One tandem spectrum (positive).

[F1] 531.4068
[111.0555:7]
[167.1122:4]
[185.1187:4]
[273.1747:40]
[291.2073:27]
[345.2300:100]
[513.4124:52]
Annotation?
Tentative composition C30H59O5S+. This scan alone may not settle the call. Much of the strong signal is not assigned to this ion. RT 48.9 min.

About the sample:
Source: Homo sapiens
MS platform: LTQ Orbitrap Velos
Material: Calu-3 2B4 cells
Method: lipidomics, positive mode
Time: 0 hours
Treatment: MERS-CoV delta16 mutant infection
Dataset: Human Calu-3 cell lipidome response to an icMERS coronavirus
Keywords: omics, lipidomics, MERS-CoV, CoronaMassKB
